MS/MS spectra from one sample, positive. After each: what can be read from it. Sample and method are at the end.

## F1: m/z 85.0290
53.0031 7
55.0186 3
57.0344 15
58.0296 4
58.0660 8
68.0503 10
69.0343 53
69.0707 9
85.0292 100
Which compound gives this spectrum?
Tentative composition C4H5O2+. Elutes at 7.9 min.

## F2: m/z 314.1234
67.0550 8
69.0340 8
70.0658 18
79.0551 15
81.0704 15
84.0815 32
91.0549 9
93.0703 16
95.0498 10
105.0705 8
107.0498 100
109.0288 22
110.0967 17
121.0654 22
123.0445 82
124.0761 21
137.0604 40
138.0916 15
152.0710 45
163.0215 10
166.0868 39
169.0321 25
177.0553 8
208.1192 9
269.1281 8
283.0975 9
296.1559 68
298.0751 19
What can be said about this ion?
Tentative composition C14H20NO7+. This ion alone may not settle the call. Elutes at 7.9 min.
Fragment ions: 67.0550 = C5H7+ | 69.0340 = C4H5O+ | 70.0658 = C4H8N+ | 79.0551 = C6H7+ | 81.0704 = C6H9+ | 84.0815 = C5H10N+ | 91.0549 = C7H7+ | 93.0703 = C7H9+ | 95.0498 = C6H7O+ | 105.0705 = C8H9+ | 107.0498 = C7H7O+ | 109.0288 = C6H5O2+ | 110.0967 = C7H12N+ | 121.0654 = C8H9O+ | 123.0445 = C7H7O2+ | 124.0761 = C7H10NO+ | 137.0604 = C8H9O2+ | 138.0916 = C8H12NO+ | 152.0710 = C8H10NO2+ | 166.0868 = C9H12NO2+ | 177.0553 = C10H9O3+

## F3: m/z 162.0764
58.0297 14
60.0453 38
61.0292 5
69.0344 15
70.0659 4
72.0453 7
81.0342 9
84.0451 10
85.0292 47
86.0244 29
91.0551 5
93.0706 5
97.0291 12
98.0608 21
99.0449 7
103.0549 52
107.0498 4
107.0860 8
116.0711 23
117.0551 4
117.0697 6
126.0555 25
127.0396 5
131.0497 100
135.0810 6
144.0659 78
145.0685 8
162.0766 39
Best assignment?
The ion is C6H12NO4+. Elutes at 7.9 min.
Candidates, with the chance of each: 2-amino-3,4,5,6-tetrahydroxyhexanal, NC(C=O)C(O)C(O)C(O)CO as [M+H-H2O]+ (0.11) | Glucosamine, NC1C(O)OC(CO)C(O)C1O as [M+H-H2O]+ (0.05) | 3-amino-2,3-dideoxy-scyllo-inosose, NC1CC(=O)C(O)C(O)C1O as [M+H]+ (0.03) | not listed (0.81)
Fragment ions: 58.0297 = C2H4NO+ | 60.0453 = C2H6NO+ | 61.0292 = C2H5O2+ | 69.0344 = C4H5O+ loss of C2H7NO3 | 70.0659 = C4H8N+ loss of C2H4O4 | 72.0453 = C3H6NO+ loss of C3H6O3 | 81.0342 = C5H5O+ loss of CH7NO3 | 84.0451 = C4H6NO+ loss of C2H6O3 | 85.0292 = C4H5O2+ loss of C2H7NO2 | 86.0244 = C3H4NO2+ loss of C3H8O2 | 97.0291 = C5H5O2+ loss of CH7NO2 | 98.0608 = C5H8NO+ loss of CH2O2 + H2O | 99.0449 = C5H7O2+ loss of CH5NO2 | 116.0711 = C5H10NO2+ loss of CH2O2 | 117.0551 = C5H9O3+ loss of CH3NO | 126.0555 = C6H8NO2+ loss of 2 H2O | 127.0396 = C6H7O3+ loss of H2O + NH3 | 144.0659 = C6H10NO3+ loss of H2O | 162.0766 = precursor

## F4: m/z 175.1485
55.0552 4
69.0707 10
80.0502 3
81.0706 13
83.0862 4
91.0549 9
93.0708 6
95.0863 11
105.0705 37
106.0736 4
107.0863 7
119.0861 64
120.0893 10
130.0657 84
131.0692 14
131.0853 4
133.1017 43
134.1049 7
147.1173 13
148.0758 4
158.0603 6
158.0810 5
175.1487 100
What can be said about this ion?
The ion is C13H19+. Elutes at 7.9 min.
Candidates for C13H20O [M+H-H2O]+, with the chance of each: 2,5,5-trimethyl-1,3,6,7-tetrahydronaphthalen-2-ol, CC1(O)CC=C2C(=CCCC2(C)C)C1 (0.12) | CC1=CC2=CC(O)CC(C)(C)C2CC1 (in silico) (0.03) | not listed (0.85)
Fragment ions: 55.0552 = C4H7+ | 69.0707 = C5H9+ | 81.0706 = C6H9+ loss of C7H10 | 83.0862 = C6H11+ loss of C7H8 | 91.0549 = C7H7+ loss of C6H12 | 93.0708 = C7H9+ loss of C6H10 | 95.0863 = C7H11+ loss of C6H8 | 105.0705 = C8H9+ loss of C5H10 | 107.0863 = C8H11+ loss of C5H8 | 119.0861 = C9H11+ loss of C4H8 | 131.0853 = C10H11+ loss of C3H8 | 133.1017 = C10H13+ loss of C3H6 | 147.1173 = C11H15+ loss of C2H4 | 175.1487 = precursor

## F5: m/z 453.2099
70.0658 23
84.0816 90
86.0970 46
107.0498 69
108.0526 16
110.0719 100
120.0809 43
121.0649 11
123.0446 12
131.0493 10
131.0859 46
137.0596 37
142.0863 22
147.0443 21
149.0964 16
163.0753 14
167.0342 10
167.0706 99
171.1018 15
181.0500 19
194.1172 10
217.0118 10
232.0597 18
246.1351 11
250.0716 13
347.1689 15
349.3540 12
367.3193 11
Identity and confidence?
Low-mass fragments fit 149.0964 C10H13O+, 131.0859 C10H11+, 131.0493 C9H7O+, 123.0446 C7H7O2+, 120.0809 C8H10N+, 110.0719 C5H8N3+, 107.0498 C7H7O+, 86.0970 C5H12N+, 84.0816 C5H10N+, 70.0658 C4H8N+. Often a marker: 120.0809 (phenylalanine immonium), 110.0719 (histidine immonium), 86.0970 (leucine or isoleucine immonium); isomers are possible. Ranked ion formulas (unconfirmed): C19H29N6O7+ (score 0.17, explains 89%). Elutes at 8.0 min.

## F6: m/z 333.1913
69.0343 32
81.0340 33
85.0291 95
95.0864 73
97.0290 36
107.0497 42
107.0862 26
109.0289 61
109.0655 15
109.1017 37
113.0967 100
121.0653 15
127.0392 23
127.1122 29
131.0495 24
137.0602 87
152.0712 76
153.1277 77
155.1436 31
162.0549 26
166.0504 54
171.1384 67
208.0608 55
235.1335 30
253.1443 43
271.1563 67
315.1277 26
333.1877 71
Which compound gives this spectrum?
Losses from the precursor: C6H10O5 to 171.1384, C6H12O6 to 153.1277. Low-mass fragments fit 171.1384 C10H19O2+, 166.0504 C8H8NO3+, 155.1436 C10H19O+, 153.1277 C10H17O+, 152.0712 C8H10NO2+, 131.0495 C9H7O+, 127.1122 C8H15O+, 127.0392 C6H7O3+, 121.0653 C8H9O+, 113.0967 C7H13O+, 109.1017 C8H13+, 109.0655 C7H9O+, 109.0289 C6H5O2+, 107.0862 C8H11+, 107.0497 C7H7O+, 97.0290 C5H5O2+, 95.0864 C7H11+, 85.0291 C4H5O2+, 81.0340 C5H5O+, 69.0343 C4H5O+. Elutes at 8.0 min.

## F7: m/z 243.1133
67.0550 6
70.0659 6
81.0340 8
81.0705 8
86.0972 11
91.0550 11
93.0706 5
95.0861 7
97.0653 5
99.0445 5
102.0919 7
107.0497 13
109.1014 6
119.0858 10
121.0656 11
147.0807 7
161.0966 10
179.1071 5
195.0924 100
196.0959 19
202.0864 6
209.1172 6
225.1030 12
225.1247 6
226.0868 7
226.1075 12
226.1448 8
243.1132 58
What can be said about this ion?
Tentative composition C14H15N2O2+. A better scan would help confirm this. Elutes at 8.1 min.
Fragment ions: 67.0550 = C5H7+ | 70.0659 = C4H8N+ | 81.0340 = C5H5O+ | 81.0705 = C6H9+ | 91.0550 = C7H7+ | 93.0706 = C7H9+ | 95.0861 = C7H11+ | 97.0653 = C6H9O+ | 99.0445 = C5H7O2+ | 107.0497 = C7H7O+ | 119.0858 = C9H11+ | 121.0656 = C8H9O+ | 147.0807 = C10H11O+ loss of C4H4N2O | 161.0966 = C11H13O+ loss of C3H2N2O | 195.0924 = C13H11N2+ loss of CH4O2 | 202.0864 = C12H12NO2+ loss of C2H3N | 225.1030 = C14H13N2O+ loss of H2O | 226.0868 = C14H12NO2+ loss of NH3 | 243.1132 = precursor

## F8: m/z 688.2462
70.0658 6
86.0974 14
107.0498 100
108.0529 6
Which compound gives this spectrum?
Likely formula C30H38O17 ([M+NH4]+, ion C30H42NO17+). Elutes at 8.1 min.
Fragment ions: 107.0498 = C7H7O+

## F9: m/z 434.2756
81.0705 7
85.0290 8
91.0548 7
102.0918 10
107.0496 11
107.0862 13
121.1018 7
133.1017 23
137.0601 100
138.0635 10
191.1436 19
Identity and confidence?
Ranked ion formulas (unconfirmed): C21H40NO8+ (score 0.79, explains 88%). If C21H40NO8+: fragments: 191.1436 C13H19O+, 137.0601 C8H9O2+, 133.1017 C10H13+, 121.1018 C9H13+, 107.0862 C8H11+, 107.0496 C7H7O+, 91.0548 C7H7+, 85.0290 C4H5O2+, 81.0705 C6H9+. Elutes at 8.1 min.

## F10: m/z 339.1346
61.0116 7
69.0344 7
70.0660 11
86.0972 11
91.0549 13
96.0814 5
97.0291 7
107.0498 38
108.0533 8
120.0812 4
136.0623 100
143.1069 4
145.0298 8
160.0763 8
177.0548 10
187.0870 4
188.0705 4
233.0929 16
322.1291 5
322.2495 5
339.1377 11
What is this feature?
Tentative composition C19H19N2O4+. This ion alone may not settle the call. Elutes at 8.1 min.

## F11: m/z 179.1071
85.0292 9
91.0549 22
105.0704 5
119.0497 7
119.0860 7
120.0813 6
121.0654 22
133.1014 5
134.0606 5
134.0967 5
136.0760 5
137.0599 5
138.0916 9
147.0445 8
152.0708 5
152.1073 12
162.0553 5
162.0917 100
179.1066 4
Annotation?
The ion is C11H15O2+. Some main peaks are unassigned, so the spectrum may be mixed. Elutes at 8.1 min.

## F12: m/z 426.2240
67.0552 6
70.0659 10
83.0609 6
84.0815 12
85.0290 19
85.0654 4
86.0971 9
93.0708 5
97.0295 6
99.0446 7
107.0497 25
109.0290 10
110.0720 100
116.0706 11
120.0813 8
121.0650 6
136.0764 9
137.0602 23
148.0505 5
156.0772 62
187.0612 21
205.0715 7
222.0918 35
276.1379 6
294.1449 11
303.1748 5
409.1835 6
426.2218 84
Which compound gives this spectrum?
Low-mass fragments fit 156.0772 C6H10N3O2+, 136.0764 C8H10NO+, 121.0650 C8H9O+, 120.0813 C8H10N+, 110.0720 C5H8N3+, 109.0290 C6H5O2+, 107.0497 C7H7O+, 99.0446 C5H7O2+, 86.0971 C5H12N+, 85.0290 C4H5O2+, 84.0815 C5H10N+, 83.0609 C4H7N2+, 70.0659 C4H8N+. Often a marker: 110.0720 (histidine immonium); isomers are possible. Ranked ion formulas (unconfirmed): C20H32N3O7+ (score 0.30, explains 78%). Elutes at 8.2 min.

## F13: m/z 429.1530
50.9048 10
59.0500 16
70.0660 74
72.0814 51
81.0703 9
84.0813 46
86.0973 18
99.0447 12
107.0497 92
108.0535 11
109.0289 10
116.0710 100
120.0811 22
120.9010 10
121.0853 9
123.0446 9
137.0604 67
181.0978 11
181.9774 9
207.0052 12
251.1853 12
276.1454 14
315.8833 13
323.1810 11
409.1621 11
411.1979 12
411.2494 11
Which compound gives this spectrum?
Low-mass fragments fit 137.0604 C8H9O2+, 123.0446 C7H7O2+, 120.0811 C8H10N+, 116.0710 C5H10NO2+, 109.0289 C6H5O2+, 107.0497 C7H7O+, 99.0447 C5H7O2+, 86.0973 C5H12N+, 84.0813 C5H10N+, 81.0703 C6H9+, 72.0814 C4H10N+. Often a marker: 120.0811 (phenylalanine immonium), 86.0973 (leucine or isoleucine immonium), 84.0813 (lysine or pipecolate immonium); isomers are possible. Elutes at 8.2 min.

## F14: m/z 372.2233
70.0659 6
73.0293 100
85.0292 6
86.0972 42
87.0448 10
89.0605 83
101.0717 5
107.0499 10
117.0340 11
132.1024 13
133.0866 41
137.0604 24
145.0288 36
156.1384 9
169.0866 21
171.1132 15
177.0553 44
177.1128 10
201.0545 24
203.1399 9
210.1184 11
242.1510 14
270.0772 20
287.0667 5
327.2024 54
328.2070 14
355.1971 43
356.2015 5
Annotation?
Tentative composition C15H34NO9+. Elutes at 8.2 min.
Fragment ions: 73.0293 = C3H5O2+ | 85.0292 = C4H5O2+ | 87.0448 = C4H7O2+ | 89.0605 = C4H9O2+ | 107.0499 = C7H7O+ | 117.0340 = C8H5O+ | 133.0866 = C6H13O3+ | 137.0604 = C8H9O2+ | 145.0288 = C9H5O2+ | 156.1384 = C9H18NO+ | 169.0866 = C9H13O3+ | 177.0553 = C10H9O3+ | 177.1128 = C8H17O4+ | 327.2024 = C14H31O8+ loss of CH3NO | 355.1971 = C15H31O9+ loss of NH3

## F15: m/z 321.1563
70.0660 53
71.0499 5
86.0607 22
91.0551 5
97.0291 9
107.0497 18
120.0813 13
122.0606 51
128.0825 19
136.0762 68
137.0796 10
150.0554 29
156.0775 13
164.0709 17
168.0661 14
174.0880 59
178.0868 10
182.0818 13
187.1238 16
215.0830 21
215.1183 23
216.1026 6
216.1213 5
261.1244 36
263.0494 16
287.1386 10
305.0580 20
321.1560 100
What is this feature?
Likely formula C15H20N4O4 ([M+H]+, ion C15H21N4O4+). Elutes at 8.2 min.
Fragment ions: 70.0660 = C4H8N+ | 71.0499 = C4H7O+ | 86.0607 = C4H8NO+ | 91.0551 = C7H7+ | 97.0291 = C5H5O2+ | 107.0497 = C7H7O+ | 120.0813 = C8H10N+ | 122.0606 = C7H8NO+ | 128.0825 = C5H10N3O+ | 136.0762 = C8H10NO+ | 150.0554 = C8H8NO2+ | 156.0775 = C6H10N3O2+ | 164.0709 = C9H10NO2+ | 168.0661 = C8H10NO3+ | 174.0880 = C6H12N3O3+ | 178.0868 = C10H12NO2+ | 182.0818 = C9H12NO3+ | 187.1238 = C12H15N2+ | 215.0830 = C12H11N2O2+ | 215.1183 = C13H15N2O+ | 216.1026 = C13H14NO2+ | 261.1244 = C14H17N2O3+ loss of CH4N2O | 321.1560 = precursor

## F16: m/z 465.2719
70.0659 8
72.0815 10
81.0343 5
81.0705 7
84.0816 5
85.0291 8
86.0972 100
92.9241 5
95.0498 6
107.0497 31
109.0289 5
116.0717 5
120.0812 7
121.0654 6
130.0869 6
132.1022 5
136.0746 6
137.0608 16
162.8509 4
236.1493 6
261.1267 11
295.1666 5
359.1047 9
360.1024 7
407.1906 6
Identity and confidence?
Likely formula C23H36N4O6 ([M+H]+, ion C23H37N4O6+). A better scan would help confirm this. Elutes at 8.3 min.
Fragment ions: 70.0659 = C4H8N+ | 72.0815 = C4H10N+ | 81.0343 = C5H5O+ | 81.0705 = C6H9+ | 84.0816 = C5H10N+ | 85.0291 = C4H5O2+ | 86.0972 = C5H12N+ | 95.0498 = C6H7O+ | 107.0497 = C7H7O+ | 109.0289 = C6H5O2+ | 116.0717 = C5H10NO2+ | 120.0812 = C8H10N+ | 121.0654 = C8H9O+ | 130.0869 = C6H12NO2+ | 132.1022 = C6H14NO2+ | 137.0608 = C8H9O2+ | 295.1666 = C15H23N2O4+

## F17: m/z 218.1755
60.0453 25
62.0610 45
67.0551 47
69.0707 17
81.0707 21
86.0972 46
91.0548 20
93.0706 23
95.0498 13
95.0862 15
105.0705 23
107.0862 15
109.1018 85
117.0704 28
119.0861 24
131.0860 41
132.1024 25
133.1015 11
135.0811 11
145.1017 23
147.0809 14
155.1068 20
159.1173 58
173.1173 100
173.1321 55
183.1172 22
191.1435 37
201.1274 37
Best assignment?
Likely formula C11H23NO3 ([M+H]+, ion C11H24NO3+). A better scan would help confirm this. Elutes at 8.3 min.
Fragment ions: 60.0453 = C2H6NO+ | 62.0610 = C2H8NO+ | 67.0551 = C5H7+ | 69.0707 = C5H9+ | 81.0707 = C6H9+ | 86.0972 = C5H12N+ | 91.0548 = C7H7+ | 93.0706 = C7H9+ | 95.0498 = C6H7O+ | 95.0862 = C7H11+ | 105.0705 = C8H9+ | 107.0862 = C8H11+ | 109.1018 = C8H13+ | 117.0704 = C9H9+ | 119.0861 = C9H11+ loss of C2H13NO3 | 132.1024 = C6H14NO2+ loss of C5H10O | 133.1015 = C10H13+ loss of CH11NO3 | 155.1068 = C9H15O2+ loss of C2H9NO | 173.1173 = C9H17O3+ loss of C2H7N

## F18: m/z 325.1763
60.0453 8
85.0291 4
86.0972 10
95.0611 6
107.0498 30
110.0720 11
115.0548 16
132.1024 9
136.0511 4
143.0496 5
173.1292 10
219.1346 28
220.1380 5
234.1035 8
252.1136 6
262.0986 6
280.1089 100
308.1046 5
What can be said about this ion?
The ion is C16H25N2O5+. A better scan would help confirm this. Some main peaks are unassigned, so the spectrum may be mixed. Elutes at 8.3 min.

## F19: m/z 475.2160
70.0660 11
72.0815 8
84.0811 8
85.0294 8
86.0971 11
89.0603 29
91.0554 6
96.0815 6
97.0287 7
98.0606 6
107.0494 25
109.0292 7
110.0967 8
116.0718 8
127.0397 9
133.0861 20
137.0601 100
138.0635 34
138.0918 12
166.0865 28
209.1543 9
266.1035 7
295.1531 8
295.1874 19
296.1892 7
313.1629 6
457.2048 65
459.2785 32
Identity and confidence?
Low-mass fragments fit 138.0918 C8H12NO+, 127.0397 C6H7O3+, 110.0967 C7H12N+, 109.0292 C6H5O2+, 107.0494 C7H7O+, 98.0606 C5H8NO+, 97.0287 C5H5O2+, 96.0815 C6H10N+, 89.0603 C4H9O2+, 86.0971 C5H12N+, 84.0811 C5H10N+, 72.0815 C4H10N+, 70.0660 C4H8N+. Often a marker: 89.0603 (polyethylene glycol unit); isomers are possible. Elutes at 8.3 min.

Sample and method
Organism: Cyrtopodium glutiniferum
MS platform: Q Exactive Plus
Preparation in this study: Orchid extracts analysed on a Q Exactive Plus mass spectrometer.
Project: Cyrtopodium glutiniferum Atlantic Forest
